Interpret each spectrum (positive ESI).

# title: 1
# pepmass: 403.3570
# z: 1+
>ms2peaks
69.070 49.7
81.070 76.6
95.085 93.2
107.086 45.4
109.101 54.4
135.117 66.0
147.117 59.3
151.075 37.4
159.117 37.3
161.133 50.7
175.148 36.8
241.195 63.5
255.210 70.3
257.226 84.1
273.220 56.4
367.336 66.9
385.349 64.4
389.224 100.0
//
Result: Ion formula C27H47O2+; adduct and structure open. Confidence 1.00. Retention 7.0 min.
Peak assignments: 385.349 C27H45O+ (H2O lost) | 367.336 C27H43+ (2 H2O lost) | 273.220 C19H29O+ (C8H18O lost) | 257.226 C19H29+ (C8H18O2 lost) | 175.148 C13H19+ | 161.133 C12H17+ | 159.117 C12H15+ | 151.075 C9H11O2+ | 147.117 C11H15+ | 135.117 C10H15+ | 109.101 C8H13+ | 107.086 C8H11+ | 95.085 C7H11+ | 81.070 C6H9+ | 69.070 C5H9+

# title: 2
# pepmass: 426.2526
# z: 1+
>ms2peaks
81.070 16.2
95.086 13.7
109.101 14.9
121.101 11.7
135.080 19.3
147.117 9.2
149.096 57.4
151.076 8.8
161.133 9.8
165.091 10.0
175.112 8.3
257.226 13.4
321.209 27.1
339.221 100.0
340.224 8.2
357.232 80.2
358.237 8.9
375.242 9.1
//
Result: Small ions: 161.133 C12H17+, 149.096 C10H13O+, 147.117 C11H15+, 121.101 C9H13+, 109.101 C8H13+, 95.086 C7H11+, 81.070 C6H9+. Retention 7.0 min.

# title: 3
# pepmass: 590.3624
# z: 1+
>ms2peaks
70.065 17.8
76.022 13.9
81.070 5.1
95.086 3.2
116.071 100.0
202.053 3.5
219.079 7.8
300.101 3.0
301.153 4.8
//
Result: Best ion formula, uncertain: C32H52N3O5S+. Confidence 0.79. Retention 7.1 min.
Peak assignments: 301.153 C17H21N2O3+ | 219.079 C8H15N2O3S+ | 116.071 C5H10NO2+ | 81.070 C6H9+ | 76.022 C2H6NS+ | 70.065 C4H8N+

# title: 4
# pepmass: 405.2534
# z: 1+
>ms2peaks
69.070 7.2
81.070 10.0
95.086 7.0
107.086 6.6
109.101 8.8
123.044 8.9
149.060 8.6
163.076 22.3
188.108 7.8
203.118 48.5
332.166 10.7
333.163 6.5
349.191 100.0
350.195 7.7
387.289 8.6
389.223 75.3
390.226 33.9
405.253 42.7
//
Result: Best ion formula, uncertain: C26H33N2O2+. Confidence 0.74. Retention 7.1 min.
Peak assignments: 405.253 C26H33N2O2+ (precursor) | 389.223 C25H29N2O2+ (CH4 lost) | 349.191 C22H25N2O2+ (C4H8 lost) | 332.166 C22H22NO2+ (C4H11N lost) | 203.118 C12H15N2O+ | 163.076 C10H11O2+ | 149.060 C9H9O2+ | 123.044 C7H7O2+ | 109.101 C8H13+ | 107.086 C8H11+ | 95.086 C7H11+ | 81.070 C6H9+ | 69.070 C5H9+

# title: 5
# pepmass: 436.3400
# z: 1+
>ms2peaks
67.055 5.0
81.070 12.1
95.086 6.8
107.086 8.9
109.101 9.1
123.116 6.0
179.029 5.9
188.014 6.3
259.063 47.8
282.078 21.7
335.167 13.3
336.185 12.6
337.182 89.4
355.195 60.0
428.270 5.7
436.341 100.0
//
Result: Ion formula C24H47NNaO4+; adduct and structure open. This ion alone may not settle the call. Some main peaks are unassigned, so the spectrum may be mixed. Retention 7.0 min.

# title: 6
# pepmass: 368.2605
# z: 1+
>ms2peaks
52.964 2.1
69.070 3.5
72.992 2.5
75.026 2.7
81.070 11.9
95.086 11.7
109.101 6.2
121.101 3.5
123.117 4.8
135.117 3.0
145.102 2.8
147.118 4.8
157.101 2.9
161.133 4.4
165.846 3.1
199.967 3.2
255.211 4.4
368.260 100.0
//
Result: Best ion formula, uncertain: C21H38NO2S+. This scan alone may not settle the call. Confidence 0.72. Retention 7.1 min.
Peak assignments: 368.260 C21H38NO2S+ (precursor) | 255.211 C19H27+ (C2H11NO2S lost) | 161.133 C12H17+ | 157.101 C12H13+ | 147.118 C11H15+ | 145.102 C11H13+ | 135.117 C10H15+ | 123.117 C9H15+ | 121.101 C9H13+ | 109.101 C8H13+ | 95.086 C7H11+ | 81.070 C6H9+ | 75.026 C3H7S+ | 69.070 C5H9+

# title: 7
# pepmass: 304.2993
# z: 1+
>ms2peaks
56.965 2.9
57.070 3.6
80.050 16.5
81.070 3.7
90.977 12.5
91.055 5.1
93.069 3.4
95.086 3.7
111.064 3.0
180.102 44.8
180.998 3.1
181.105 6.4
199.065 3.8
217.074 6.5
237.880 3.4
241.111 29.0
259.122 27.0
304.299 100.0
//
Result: Best ion formula, uncertain: C21H38N+. Retention 7.1 min.

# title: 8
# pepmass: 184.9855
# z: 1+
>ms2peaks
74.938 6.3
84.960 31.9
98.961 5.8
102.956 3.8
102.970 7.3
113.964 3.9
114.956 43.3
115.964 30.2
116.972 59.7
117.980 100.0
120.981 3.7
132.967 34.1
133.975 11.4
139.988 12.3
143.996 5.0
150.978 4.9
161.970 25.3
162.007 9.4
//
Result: Reads as inorganic or metal-containing ion. Confidence 0.80. Retention 7.1 min.
